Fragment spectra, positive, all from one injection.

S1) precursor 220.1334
91.0543	2 C7H7+
97.0649	1
111.0442	2
117.0701	4 C9H9+
121.1014	2
125.0598	2 C7H9O2+
127.0756	1
138.1278	3 C9H16N+
143.0705	4
143.0855	1
153.0549	2
157.0863	3
160.0759	1
160.1123	45 C11H14N+
161.0792	1
174.0902	2
174.1280	1
185.0807	2
185.1176	1
188.1071	6 C12H14NO+
192.1003	1
202.0491	2
202.0860	2
202.1224	7 C13H16NO+
202.1415	2
202.1592	1
203.0918	1
220.1334	100 C13H18NO2+ precursor
Best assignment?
C13H18NO2+; most likely C13H17NO2 as [M+H]+. No structure assigned. It comes off at 211 s.

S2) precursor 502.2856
87.0443	21 C4H7O2+
89.0598	38 C4H9O2+
95.0493	16 C6H7O+
99.0441	22 C5H7O2+
109.0651	14 C7H9O+
113.0598	100 C6H9O2+
117.0547	59 C5H9O3+
123.0807	13 C8H11O+
127.0392	13 C6H7O3+
133.0860	24 C6H13O3+
139.0390	27 C7H7O3+
155.0703	13 C8H11O3+
171.0656	25 C8H11O4+
175.0754	14 C11H11O2+
361.1264	15
371.1519	14
389.1141	13
389.1654	17 C14H29O12+
403.1384	13
403.1757	14
407.1254	16
417.1591	14
421.1427	18
431.1711	22
435.1278	15
449.1878	26
467.1518	25
467.2081	16
What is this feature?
C21H44NO12+; most likely C21H40O12 as [M+NH4]+. No structure assigned. This scan alone may not settle the call. It comes off at 315 s.

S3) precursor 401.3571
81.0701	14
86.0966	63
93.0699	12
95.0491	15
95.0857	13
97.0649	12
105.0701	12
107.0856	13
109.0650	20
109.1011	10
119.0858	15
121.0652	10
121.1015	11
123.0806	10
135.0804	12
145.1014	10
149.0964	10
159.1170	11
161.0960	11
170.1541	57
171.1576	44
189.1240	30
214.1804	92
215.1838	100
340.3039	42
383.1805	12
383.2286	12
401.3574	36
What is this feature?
Ion formula probably C22H46N3O3+. What was isolated is the M+1 isotope of that ion. It comes off at 487 s.

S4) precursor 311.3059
95.0856	6 C7H11+
99.0805	7 C6H11O+
107.0856	6 C8H11+
109.0649	7 C7H9O+
109.1014	6 C8H13+
113.0961	6 C7H13O+
119.0857	4 C9H11+
121.1012	5 C9H13+
123.0805	4 C8H11O+
135.0805	6 C9H11O+
140.1435	100 C9H18N+
145.1012	5 C11H13+
149.0964	5 C10H13O+
157.1225	12
163.1117	4 C11H15O+
173.0965	6
177.0914	4
187.1117	6
191.1069	6
201.0911	4
205.1223	4
209.1171	7
219.1024	5
247.1325	4
251.1260	4
265.1802	11
293.1757	5
311.3059	50 C19H39N2O+ precursor
Which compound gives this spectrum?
C19H39N2O+; most likely C19H38N2O as [M+H]+. No structure assigned. It comes off at 491 s.

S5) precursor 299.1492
79.0544	1
81.0701	7 C6H9+
85.0650	1
87.0442	14 C4H7O2+
105.0701	1
107.0855	1
109.0649	11 C7H9O+
115.0391	86 C5H7O3+
119.0857	1
123.0804	1
127.0753	2
133.1013	1
141.0910	2
153.0912	2
157.1013	1
161.0964	1
169.0861	100 C9H13O3+
175.1122	1
179.1070	3
189.0904	1
189.1276	1
207.1017	87 C12H15O3+
217.1227	2
235.0967	31 C13H15O4+
239.1248	1
249.1484	1
267.0647	1
267.1228	16 C14H19O5+
Best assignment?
C15H23O6+; most likely C15H22O6 as [M+H]+. No structure assigned. It comes off at 520 s.

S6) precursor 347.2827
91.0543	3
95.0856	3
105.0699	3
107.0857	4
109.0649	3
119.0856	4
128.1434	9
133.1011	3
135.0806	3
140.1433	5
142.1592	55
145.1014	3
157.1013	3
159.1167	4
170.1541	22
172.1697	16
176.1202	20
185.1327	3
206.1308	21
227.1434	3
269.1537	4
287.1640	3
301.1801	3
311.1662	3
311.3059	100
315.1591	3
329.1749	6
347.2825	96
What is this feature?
Neutral losses: HCl to 311.3059. Fragments with one fitting formula: 172.1697 C10H22NO+, 170.1541 C10H20NO+, 142.1592 C9H20N+, 140.1433 C9H18N+, 128.1434 C8H18N+. It comes off at 532 s.

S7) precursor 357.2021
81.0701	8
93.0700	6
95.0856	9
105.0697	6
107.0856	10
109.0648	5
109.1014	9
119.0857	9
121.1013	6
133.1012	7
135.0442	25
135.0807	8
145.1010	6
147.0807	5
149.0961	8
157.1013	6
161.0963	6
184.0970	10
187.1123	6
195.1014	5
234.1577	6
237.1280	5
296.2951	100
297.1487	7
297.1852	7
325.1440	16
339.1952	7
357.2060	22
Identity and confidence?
Fragments with one fitting formula: 157.1013 C12H13+, 149.0961 C10H13O+, 145.1010 C11H13+, 135.0807 C9H11O+, 133.1012 C10H13+, 121.1013 C9H13+, 119.0857 C9H11+, 109.1014 C8H13+, 109.0648 C7H9O+, 107.0856 C8H11+, 105.0697 C8H9+, 95.0856 C7H11+, 93.0700 C7H9+, 81.0701 C6H9+. It comes off at 588 s.

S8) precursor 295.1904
81.0701	20 C6H9+
83.0857	16 C6H11+
88.0758	40
89.0598	14
93.0699	16 C7H9+
95.0857	22 C7H11+
105.0699	15 C8H9+
107.0856	16 C8H11+
109.1015	19 C8H13+
117.0547	16 C5H9O3+
119.0857	23 C9H11+
121.1013	19 C9H13+
133.1013	30 C10H13+
147.1172	16 C11H15+
157.1013	15 C12H13+
161.0959	14 C11H13O+
170.1541	100
175.1117	16 C12H15O+
179.1068	19 C11H15O2+
199.1480	15 C15H19+
207.1014	34 C12H15O3+
217.1585	17 C15H21O+
235.1694	32 C15H23O2+
245.1538	23 C16H21O2+
263.1648	50 C16H23O3+
277.1805	22 C17H25O3+
277.2160	19
295.1916	18 C17H27O4+ precursor
Annotation?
C17H27O4+; most likely C17H26O4 as [M+H]+. No structure assigned. It comes off at 591 s.

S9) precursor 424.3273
81.0702	10 C6H9+
83.0857	10 C6H11+
89.0599	22 C4H9O2+
91.0545	6 C7H7+
93.0700	8 C7H9+
95.0856	10 C7H11+
97.0651	10 C6H9O+
105.0701	6 C8H9+
107.0857	13 C8H11+
109.1013	9 C8H13+
111.0805	9 C7H11O+
115.0755	65 C6H11O2+
119.0857	13 C9H11+
121.1013	8 C9H13+
125.0962	7 C8H13O+
127.0755	19 C7H11O2+
129.0911	100 C7H13O2+
131.0854	8 C10H11+
133.1013	9 C10H13+
141.0911	31 C8H13O2+
143.1069	15 C8H15O2+
145.1014	7 C11H13+
155.1068	9 C9H15O2+
161.0961	7 C11H13O+
171.1168	7 C13H15+
195.1206	6
351.0944	20
407.1572	7
Annotation?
Ion formula probably C21H46NO7+. This spectrum alone may not be enough to confirm it. It comes off at 618 s.

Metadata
Source given for the study: Ocean Environmental Samples
Mass spectrometer: Q Exactive
Method: Q Exactive
Data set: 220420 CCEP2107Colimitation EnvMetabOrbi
Keywords: Ocean
